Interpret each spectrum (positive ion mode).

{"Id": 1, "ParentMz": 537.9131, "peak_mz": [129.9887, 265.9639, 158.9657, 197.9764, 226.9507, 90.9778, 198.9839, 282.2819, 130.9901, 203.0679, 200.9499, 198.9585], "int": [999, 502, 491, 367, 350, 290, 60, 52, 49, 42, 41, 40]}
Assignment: Reads as inorganic or metal-containing ion. Elutes at 11.8 min.

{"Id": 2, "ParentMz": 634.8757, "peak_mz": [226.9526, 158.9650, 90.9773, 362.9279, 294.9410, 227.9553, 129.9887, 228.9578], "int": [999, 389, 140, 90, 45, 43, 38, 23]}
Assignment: Reads as inorganic or metal-containing ion. Elutes at 11.6 min.

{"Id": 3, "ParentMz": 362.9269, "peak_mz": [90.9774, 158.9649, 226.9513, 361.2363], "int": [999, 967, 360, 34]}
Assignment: Reads as inorganic or metal-containing ion. Elutes at 11.5 min.

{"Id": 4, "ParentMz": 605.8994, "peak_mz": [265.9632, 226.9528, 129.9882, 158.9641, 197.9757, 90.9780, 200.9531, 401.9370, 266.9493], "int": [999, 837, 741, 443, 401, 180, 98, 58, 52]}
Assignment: Reads as inorganic or metal-containing ion. Elutes at 11.9 min.

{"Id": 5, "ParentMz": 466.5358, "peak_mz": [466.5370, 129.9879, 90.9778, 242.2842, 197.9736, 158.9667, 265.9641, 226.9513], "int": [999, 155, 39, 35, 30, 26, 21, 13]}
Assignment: Reads as inorganic or metal-containing ion. Elutes at 11.8 min.

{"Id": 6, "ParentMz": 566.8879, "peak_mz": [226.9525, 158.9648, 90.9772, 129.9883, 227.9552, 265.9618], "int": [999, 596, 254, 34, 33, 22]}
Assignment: Reads as inorganic or metal-containing ion. Elutes at 12.0 min.

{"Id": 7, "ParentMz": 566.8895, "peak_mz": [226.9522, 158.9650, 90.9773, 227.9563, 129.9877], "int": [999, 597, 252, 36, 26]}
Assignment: Reads as inorganic or metal-containing ion. Elutes at 11.4 min.

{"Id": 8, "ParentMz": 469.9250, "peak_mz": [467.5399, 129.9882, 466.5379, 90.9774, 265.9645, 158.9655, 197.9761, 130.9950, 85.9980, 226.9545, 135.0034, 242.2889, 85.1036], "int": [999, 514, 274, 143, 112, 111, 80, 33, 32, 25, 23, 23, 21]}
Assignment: Reads as inorganic or metal-containing ion. Elutes at 11.8 min.

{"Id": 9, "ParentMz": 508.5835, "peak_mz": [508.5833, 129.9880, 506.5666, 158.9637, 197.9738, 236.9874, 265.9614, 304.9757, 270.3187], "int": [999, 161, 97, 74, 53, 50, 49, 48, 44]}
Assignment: Best ion formula, uncertain: C35H74N+. This scan alone may not settle the call. Elutes at 11.4 min.

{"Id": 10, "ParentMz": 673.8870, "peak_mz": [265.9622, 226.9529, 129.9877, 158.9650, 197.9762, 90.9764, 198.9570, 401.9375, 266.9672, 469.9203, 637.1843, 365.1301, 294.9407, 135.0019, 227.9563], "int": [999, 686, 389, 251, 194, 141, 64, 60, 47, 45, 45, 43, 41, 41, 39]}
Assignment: Reads as inorganic or metal-containing ion. Elutes at 11.9 min.

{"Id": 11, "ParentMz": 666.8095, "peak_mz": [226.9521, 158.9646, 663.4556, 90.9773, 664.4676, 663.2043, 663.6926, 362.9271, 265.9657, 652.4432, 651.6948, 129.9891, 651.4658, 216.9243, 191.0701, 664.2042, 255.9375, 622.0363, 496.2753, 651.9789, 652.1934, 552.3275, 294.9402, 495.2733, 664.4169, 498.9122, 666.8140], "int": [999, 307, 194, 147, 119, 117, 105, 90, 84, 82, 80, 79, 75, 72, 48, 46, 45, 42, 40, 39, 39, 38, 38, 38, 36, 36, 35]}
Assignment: Reads as inorganic or metal-containing ion. Elutes at 11.4 min.

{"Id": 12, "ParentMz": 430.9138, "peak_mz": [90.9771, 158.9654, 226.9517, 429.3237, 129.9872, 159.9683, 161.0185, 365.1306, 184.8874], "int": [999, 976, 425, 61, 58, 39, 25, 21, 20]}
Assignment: Reads as inorganic or metal-containing ion. Elutes at 11.5 min.

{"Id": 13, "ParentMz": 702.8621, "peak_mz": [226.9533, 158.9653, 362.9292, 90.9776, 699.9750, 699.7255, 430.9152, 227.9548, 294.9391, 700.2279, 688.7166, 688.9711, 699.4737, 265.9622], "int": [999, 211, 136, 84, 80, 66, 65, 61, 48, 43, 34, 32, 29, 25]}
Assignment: Reads as salt cluster ion (C7H14O21P2Na9+). Elutes at 11.8 min.

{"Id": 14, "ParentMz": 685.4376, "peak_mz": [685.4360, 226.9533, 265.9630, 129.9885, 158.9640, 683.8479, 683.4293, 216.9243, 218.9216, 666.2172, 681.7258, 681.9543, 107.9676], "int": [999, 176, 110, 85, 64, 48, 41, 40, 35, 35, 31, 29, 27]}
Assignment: Best ion formula, uncertain: C42H63NaO4P+. Another ion of the same compound would help confirm this. Elutes at 11.4 min.

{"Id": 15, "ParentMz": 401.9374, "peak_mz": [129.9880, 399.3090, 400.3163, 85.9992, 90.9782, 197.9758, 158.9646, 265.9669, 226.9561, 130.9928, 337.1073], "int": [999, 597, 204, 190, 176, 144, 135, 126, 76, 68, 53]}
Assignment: Reads as inorganic or metal-containing ion. Elutes at 11.7 min.

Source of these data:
Mass spectrometer: impact
Method: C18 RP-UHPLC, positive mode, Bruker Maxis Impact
Run type: blank
Project: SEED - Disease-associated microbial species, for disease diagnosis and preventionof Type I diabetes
